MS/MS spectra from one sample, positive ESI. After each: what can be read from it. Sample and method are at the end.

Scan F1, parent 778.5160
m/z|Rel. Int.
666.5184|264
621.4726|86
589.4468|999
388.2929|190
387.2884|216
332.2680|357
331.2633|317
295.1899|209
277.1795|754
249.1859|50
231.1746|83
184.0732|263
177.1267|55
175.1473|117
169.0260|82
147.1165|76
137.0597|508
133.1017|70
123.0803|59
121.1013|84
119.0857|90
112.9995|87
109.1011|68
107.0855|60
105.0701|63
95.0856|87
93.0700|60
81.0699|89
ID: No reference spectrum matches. Formula: undetermined. Fragments with one fitting formula: 147.1165 C11H15+, 133.1017 C10H13+, 123.0803 C8H11O+, 121.1013 C9H13+, 119.0857 C9H11+, 109.1011 C8H13+, 107.0855 C8H11+, 105.0701 C8H9+, 95.0856 C7H11+, 93.0700 C7H9+, 81.0699 C6H9+. Retention time: 366 s.

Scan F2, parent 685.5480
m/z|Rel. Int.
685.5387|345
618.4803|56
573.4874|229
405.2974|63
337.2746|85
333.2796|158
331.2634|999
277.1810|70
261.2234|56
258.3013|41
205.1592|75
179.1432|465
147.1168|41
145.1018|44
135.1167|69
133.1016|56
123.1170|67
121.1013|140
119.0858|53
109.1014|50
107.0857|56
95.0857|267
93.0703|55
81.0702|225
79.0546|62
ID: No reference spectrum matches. Ranked ion formulas (unconfirmed): C37H73N4O7+ (score 0.12, explains 93%). Fragments with one fitting formula: 135.1167 C10H15+, 133.1016 C10H13+, 123.1170 C9H15+, 121.1013 C9H13+, 119.0858 C9H11+, 109.1014 C8H13+, 107.0857 C8H11+, 95.0857 C7H11+, 93.0703 C7H9+, 81.0702 C6H9+, 79.0546 C6H7+. Retention time: 393 s.

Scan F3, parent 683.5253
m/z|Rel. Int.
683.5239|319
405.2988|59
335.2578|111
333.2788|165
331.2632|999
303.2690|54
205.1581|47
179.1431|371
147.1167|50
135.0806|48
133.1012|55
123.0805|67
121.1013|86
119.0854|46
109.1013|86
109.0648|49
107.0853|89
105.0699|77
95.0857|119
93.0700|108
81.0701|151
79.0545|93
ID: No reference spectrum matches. Ranked ion formulas (unconfirmed): C43H71O6+ (score 0.80, explains 100%). Top candidate: [M+H]+ of C43H70O6. Under C43H71O6+: assigned ions: 405.2988 C25H41O4+, 335.2578 C21H35O3+, 333.2788 C22H37O2+, 331.2632 C22H35O2+, 303.2690 C21H35O+, 205.1581 C14H21O+, 179.1431 C12H19O+, 147.1167 C11H15+, 135.0806 C9H11O+, 133.1012 C10H13+, 123.0805 C8H11O+, 121.1013 C9H13+, 119.0854 C9H11+, 109.1013 C8H13+, 109.0648 C7H9O+, 107.0853 C8H11+, 105.0699 C8H9+, 95.0857 C7H11+, 93.0700 C7H9+, 81.0701 C6H9+, 79.0545 C6H7+. Retention time: 377 s.

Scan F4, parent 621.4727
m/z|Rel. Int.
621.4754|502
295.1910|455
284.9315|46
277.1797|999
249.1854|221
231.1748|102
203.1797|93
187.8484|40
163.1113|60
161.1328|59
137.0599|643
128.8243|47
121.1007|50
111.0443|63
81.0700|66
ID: Ion formula probably C37H65O7+. Retention time: 374 s.
Peak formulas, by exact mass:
  621.4754 C37H65O7+ (precursor)
  295.1910 C17H27O4+
  277.1797 C17H25O3+
  249.1854 C16H25O2+
  231.1748 C16H23O+
  203.1797 C15H23+
  163.1113 C11H15O+
  161.1328 C12H17+
  137.0599 C8H9O2+
  121.1007 C9H13+
  111.0443 C6H7O2+
  81.0700 C6H9+

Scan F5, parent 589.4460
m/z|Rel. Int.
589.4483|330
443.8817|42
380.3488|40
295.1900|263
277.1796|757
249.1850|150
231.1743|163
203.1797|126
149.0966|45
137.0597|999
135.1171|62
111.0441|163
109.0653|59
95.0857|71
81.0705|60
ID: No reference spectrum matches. Ranked ion formulas (unconfirmed): C36H61O6+ (score 0.84, explains 91%). Under C36H61O6+: peaks explained: 295.1900 C17H27O4+, 277.1796 C17H25O3+, 249.1850 C16H25O2+, 231.1743 C16H23O+, 203.1797 C15H23+, 149.0966 C10H13O+, 137.0597 C8H9O2+, 135.1171 C10H15+, 111.0441 C6H7O2+, 109.0653 C7H9O+, 95.0857 C7H11+, 81.0705 C6H9+. Retention time: 374 s.

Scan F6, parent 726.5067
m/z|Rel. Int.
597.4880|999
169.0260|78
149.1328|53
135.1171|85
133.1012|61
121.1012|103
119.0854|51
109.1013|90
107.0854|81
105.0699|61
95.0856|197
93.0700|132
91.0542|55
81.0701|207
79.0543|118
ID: [M+NH4]+ of C40H69O8P; a weak lead is CCC=CCC=CCC=CCCCCCCCC(=O)OC(COC(=O)CCCCCCCC=CCC=CCCCCC)COP(=O)(O)OC or something close to it. Likely class: Glycerophospholipids. Retention time: 369 s.
Peak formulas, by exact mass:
  169.0260 C4H10O5P+
  149.1328 C11H17+
  135.1171 C10H15+
  133.1012 C10H13+
  121.1012 C9H13+
  119.0854 C9H11+
  109.1013 C8H13+
  107.0854 C8H11+
  105.0699 C8H9+
  95.0856 C7H11+
  93.0700 C7H9+
  91.0542 C7H7+
  81.0701 C6H9+
  79.0543 C6H7+
Possible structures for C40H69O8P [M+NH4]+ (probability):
  CCC=CCC=CCC=CCCCCCCCC(=O)OC(COC(=O)CCCCCCCC=CCC=CCCCCC)COP(=O)(O)OC, p=66%
  CCC=CCC=CCC=CCCCCCCCCCC(=O)OC(COC(=O)CCCCCCCC=CCC=CCCC)COP(=O)(O)OC, p=4%
  other, p=30%

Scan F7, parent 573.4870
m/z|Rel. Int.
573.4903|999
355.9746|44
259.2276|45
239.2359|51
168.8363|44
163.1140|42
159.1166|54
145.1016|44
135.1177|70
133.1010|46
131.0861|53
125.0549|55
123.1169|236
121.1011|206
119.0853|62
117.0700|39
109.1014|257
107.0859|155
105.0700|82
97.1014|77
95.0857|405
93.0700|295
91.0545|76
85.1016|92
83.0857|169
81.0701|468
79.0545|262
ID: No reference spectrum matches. Ranked ion formulas (unconfirmed): C37H65O4+ (score 0.80, explains 90%). Under C37H65O4+: fragment formulas: 259.2276 C15H31O3+, 159.1166 C12H15+, 145.1016 C11H13+, 135.1177 C10H15+, 133.1010 C10H13+, 131.0861 C10H11+, 123.1169 C9H15+, 121.1011 C9H13+, 119.0853 C9H11+, 117.0700 C9H9+, 109.1014 C8H13+, 107.0859 C8H11+, 105.0700 C8H9+, 97.1014 C7H13+, 95.0857 C7H11+, 93.0700 C7H9+, 91.0545 C7H7+, 85.1016 C6H13+, 83.0857 C6H11+, 81.0701 C6H9+, 79.0545 C6H7+. Retention time: 390 s.

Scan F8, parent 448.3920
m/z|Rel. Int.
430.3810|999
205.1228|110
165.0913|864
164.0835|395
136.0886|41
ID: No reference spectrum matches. Ranked ion formulas (unconfirmed): C26H55ClNO2+ (score 0.47, explains 100%). Losses from the precursor: H2O to 430.3810. Retention time: 388 s.

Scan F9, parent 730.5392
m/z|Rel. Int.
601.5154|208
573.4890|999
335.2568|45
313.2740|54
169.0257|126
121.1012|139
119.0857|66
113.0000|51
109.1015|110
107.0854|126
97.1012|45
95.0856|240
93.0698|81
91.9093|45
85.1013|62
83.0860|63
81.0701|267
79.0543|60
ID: Ion formula probably C40H77NO8P+. Retention time: 398 s.
Peak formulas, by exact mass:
  573.4890 C37H65O4+
  313.2740 C19H37O3+
  169.0257 C4H10O5P+
  121.1012 C9H13+
  119.0857 C9H11+
  113.0000 CH6O4P+
  109.1015 C8H13+
  107.0854 C8H11+
  97.1012 C7H13+
  95.0856 C7H11+
  93.0698 C7H9+
  85.1013 C6H13+
  83.0860 C6H11+
  81.0701 C6H9+
  79.0543 C6H7+

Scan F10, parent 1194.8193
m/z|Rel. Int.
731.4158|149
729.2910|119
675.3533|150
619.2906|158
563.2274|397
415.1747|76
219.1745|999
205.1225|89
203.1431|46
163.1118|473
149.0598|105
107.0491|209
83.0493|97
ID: [M+NH4]+ of C73H108O12, probably Antioxidant 1010, CC(C)(C)c1cc(CCC(=O)OCC(COC(=O)CCc2cc(C(C)(C)C)c(O)c(C(C)(C)C)c2)(COC(=O)CCc2cc(C(C)(C)C)c(O)c(C(C)(C)C)c2)COC(=O)CCc2cc(C(C)(C)C)c(O)c(C(C)(C)C)c2)cc(C(C)(C)C)c1O. Retention time: 399 s.
Peak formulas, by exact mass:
  731.4158 C44H59O9+
  729.2910 C41H45O12+
  675.3533 C40H51O9+
  415.1747 C23H27O7+
  219.1745 C15H23O+ (*Cc1cc(C(C)(C)C)c(O)c(C(C)(C)C)c1)
  205.1225 C13H17O2+
  203.1431 C14H19O+
  163.1118 C11H15O+
  149.0598 C9H9O2+
  107.0491 C7H7O+ hydroxybenzyl
  83.0493 C5H7O+
Possible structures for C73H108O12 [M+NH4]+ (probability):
  Antioxidant 1010, CC(C)(C)c1cc(CCC(=O)OCC(COC(=O)CCc2cc(C(C)(C)C)c(O)c(C(C)(C)C)c2)(COC(=O)CCc2cc(C(C)(C)C)c(O)c(C(C)(C)C)c2)COC(=O)CCc2cc(C(C)(C)C)c(O)c(C(C)(C)C)c2)cc(C(C)(C)C)c1O, p=85%
  other, p=15%

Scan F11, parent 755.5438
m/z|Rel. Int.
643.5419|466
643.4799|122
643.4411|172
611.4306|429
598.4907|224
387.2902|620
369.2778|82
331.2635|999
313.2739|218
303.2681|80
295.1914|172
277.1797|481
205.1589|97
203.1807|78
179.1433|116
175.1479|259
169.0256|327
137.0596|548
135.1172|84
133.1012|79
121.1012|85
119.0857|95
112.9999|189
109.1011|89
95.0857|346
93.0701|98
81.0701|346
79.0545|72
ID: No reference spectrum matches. Ranked ion formulas (unconfirmed): C41H75N2O10+ (score 0.21, explains 91%). Fragments with one fitting formula: 135.1172 C10H15+, 133.1012 C10H13+, 121.1012 C9H13+, 119.0857 C9H11+, 109.1011 C8H13+, 95.0857 C7H11+, 93.0701 C7H9+, 81.0701 C6H9+, 79.0545 C6H7+. Retention time: 397 s.

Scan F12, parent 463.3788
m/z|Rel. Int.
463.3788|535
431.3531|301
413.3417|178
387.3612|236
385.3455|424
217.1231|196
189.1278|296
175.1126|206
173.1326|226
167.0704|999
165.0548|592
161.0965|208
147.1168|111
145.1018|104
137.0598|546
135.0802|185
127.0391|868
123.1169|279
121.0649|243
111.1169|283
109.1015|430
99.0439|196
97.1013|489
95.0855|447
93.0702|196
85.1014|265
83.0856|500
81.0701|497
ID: Ion C29H51O4+, likely [M+H]+ of C29H50O4; structure open. Retention time: 385 s.
Peak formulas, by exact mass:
  463.3788 C29H51O4+ (precursor)
  431.3531 C28H47O3+ (CH4O lost)
  413.3417 C28H45O2+ (CH6O2 lost)
  387.3612 C27H47O+ (C2H4O3 lost)
  385.3455 C27H45O+ (C2H6O3 lost)
  217.1231 C14H17O2+
  189.1278 C13H17O+
  175.1126 C12H15O+
  173.1326 C13H17+
  167.0704 C9H11O3+
  165.0548 C9H9O3+
  161.0965 C11H13O+
  147.1168 C11H15+
  145.1018 C11H13+
  137.0598 C8H9O2+
  135.0802 C9H11O+
  127.0391 C6H7O3+
  123.1169 C9H15+
  121.0649 C8H9O+
  111.1169 C8H15+
  109.1015 C8H13+
  99.0439 C5H7O2+
  97.1013 C7H13+
  95.0855 C7H11+
  93.0702 C7H9+
  85.1014 C6H13+
  83.0856 C6H11+
  81.0701 C6H9+
Possible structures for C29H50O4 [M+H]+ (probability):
  CC(=O)C12OC(C)(CCCC(C)CCCC(C)CCCC(C)C)CCC1(O)C(=O)C(C)=C2C, p=13%
  Alpha-Tocospiro A, CC(=O)C1(O)C(C)=C(C)C(=O)C12CCC(C)(CCCC(C)CCCC(C)CCCC(C)C)O2, p=4%
  other, p=83%

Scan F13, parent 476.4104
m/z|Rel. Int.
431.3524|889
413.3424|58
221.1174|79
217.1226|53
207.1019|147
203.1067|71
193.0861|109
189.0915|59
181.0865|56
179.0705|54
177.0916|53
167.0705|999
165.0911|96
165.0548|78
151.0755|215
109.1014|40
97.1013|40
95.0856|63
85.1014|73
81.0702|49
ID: Ion formula probably C30H54NO3+. The call may need more than this one scan. Retention time: 392 s.
Peak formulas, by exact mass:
  431.3524 C28H47O3+ (C2H7N lost)
  413.3424 C28H45O2+ (C2H9NO lost)
  221.1174 C13H17O3+
  217.1226 C14H17O2+
  207.1019 C12H15O3+
  203.1067 C13H15O2+
  193.0861 C11H13O3+
  189.0915 C12H13O2+
  181.0865 C10H13O3+
  179.0705 C10H11O3+
  177.0916 C11H13O2+
  167.0705 C9H11O3+
  165.0911 C10H13O2+
  165.0548 C9H9O3+
  151.0755 C9H11O2+
  109.1014 C8H13+
  97.1013 C7H13+
  95.0856 C7H11+
  85.1014 C6H13+
  81.0702 C6H9+

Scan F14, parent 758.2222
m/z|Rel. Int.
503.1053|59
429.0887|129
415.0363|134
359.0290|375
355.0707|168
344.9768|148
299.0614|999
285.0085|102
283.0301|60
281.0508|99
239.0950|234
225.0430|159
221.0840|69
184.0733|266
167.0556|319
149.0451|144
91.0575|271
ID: Likely siloxane background ion. Retention time: 376 s.

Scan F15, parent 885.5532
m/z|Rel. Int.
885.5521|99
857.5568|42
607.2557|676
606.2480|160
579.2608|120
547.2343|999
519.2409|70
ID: [M+H]+ of C55H72N4O6; a weak lead is Pheophytin-b, C=Cc1c(C)c2cc3nc(c4c5[nH]c(cc6nc(cc1[nH]2)C(C=O)=C6CC)c(C)c5C(=O)C4C(=O)OC)C(CCC(=O)OCC=C(C)CCCC(C)CCCC(C)CCCC(C)C)C3C or something close to it. Likely class: Tetrapyrroles and derivatives. Retention time: 381 s.
Peak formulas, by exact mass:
  885.5521 C55H73N4O6+ (precursor)
  857.5568 C54H73N4O5+ (CO lost)
  607.2557 C35H35N4O6+
  606.2480 C35H34N4O6+•
  579.2608 C34H35N4O5+
  547.2343 C33H31N4O4+
Possible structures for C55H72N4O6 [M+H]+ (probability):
  Pheophytin-b, C=Cc1c(C)c2cc3nc(c4c5[nH]c(cc6nc(cc1[nH]2)C(C=O)=C6CC)c(C)c5C(=O)C4C(=O)OC)C(CCC(=O)OCC=C(C)CCCC(C)CCCC(C)CCCC(C)C)C3C, p=67%
  other, p=33%

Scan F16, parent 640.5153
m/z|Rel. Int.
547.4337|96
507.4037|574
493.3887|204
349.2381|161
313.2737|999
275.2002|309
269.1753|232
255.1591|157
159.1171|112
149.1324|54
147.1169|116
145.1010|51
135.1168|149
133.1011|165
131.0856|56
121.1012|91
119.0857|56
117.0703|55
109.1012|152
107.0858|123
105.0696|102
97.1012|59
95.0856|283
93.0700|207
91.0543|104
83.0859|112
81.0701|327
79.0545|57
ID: Ion C37H70NO7+, likely [M+NH4]+ of C37H66O7; structure open. Retention time: 370 s.
Peak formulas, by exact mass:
  547.4337 C34H59O5+ (C3H11NO2 lost)
  507.4037 C31H55O5+
  493.3887 C30H53O5+
  349.2381 C21H33O4+
  313.2737 C19H37O3+
  275.2002 C18H27O2+
  269.1753 C15H25O4+
  255.1591 C14H23O4+
  159.1171 C12H15+
  149.1324 C11H17+
  147.1169 C11H15+
  145.1010 C11H13+
  135.1168 C10H15+
  133.1011 C10H13+
  131.0856 C10H11+
  121.1012 C9H13+
  119.0857 C9H11+
  117.0703 C9H9+
  109.1012 C8H13+
  107.0858 C8H11+
  105.0696 C8H9+
  97.1012 C7H13+
  95.0856 C7H11+
  93.0700 C7H9+
  91.0543 C7H7+
  83.0859 C6H11+
  81.0701 C6H9+
  79.0545 C6H7+

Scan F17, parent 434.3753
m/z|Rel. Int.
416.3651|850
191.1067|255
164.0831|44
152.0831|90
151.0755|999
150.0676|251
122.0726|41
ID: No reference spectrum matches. Ranked ion formulas (unconfirmed): C26H48N3O2+ (score 0.82, explains 100%). Top candidate: [M+H]+ of C26H47N3O2. Under C26H48N3O2+: peaks explained: 416.3651 C26H46N3O+, 191.1067 C12H15O2+, 151.0755 C9H11O2+. Losses from the precursor: H2O to 416.3651. Retention time: 376 s.

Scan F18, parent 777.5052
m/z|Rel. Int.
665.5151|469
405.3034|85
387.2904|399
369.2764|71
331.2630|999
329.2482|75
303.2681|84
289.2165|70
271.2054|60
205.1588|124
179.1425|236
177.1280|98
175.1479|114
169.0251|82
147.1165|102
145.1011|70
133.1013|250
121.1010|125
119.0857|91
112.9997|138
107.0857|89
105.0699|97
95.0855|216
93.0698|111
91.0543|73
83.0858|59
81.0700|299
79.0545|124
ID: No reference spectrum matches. Formula: undetermined. Fragments with one fitting formula: 147.1165 C11H15+, 145.1011 C11H13+, 133.1013 C10H13+, 121.1010 C9H13+, 119.0857 C9H11+, 107.0857 C8H11+, 105.0699 C8H9+, 95.0855 C7H11+, 93.0698 C7H9+, 91.0543 C7H7+, 83.0858 C6H11+, 81.0700 C6H9+, 79.0545 C6H7+. Retention time: 377 s.

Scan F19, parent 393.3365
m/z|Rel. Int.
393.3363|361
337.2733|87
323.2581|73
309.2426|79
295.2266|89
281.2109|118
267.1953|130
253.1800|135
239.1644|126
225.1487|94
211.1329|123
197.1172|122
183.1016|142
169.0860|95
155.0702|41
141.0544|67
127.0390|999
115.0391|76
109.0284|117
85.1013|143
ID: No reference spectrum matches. Formula: undetermined. Fragments with one fitting formula: 141.0544 C7H9O3+, 127.0390 C6H7O3+, 115.0391 C5H7O3+, 109.0284 C6H5O2+, 85.1013 C6H13+. Retention time: 373 s.

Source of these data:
Sample origin: Cucumis melo
Instrument: Q Exactive
Study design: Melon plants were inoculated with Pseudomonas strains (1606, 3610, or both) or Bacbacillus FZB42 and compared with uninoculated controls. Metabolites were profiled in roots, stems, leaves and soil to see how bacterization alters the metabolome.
Treatment: uninoculated control
Material: leaf 5
Title: bacterized plants
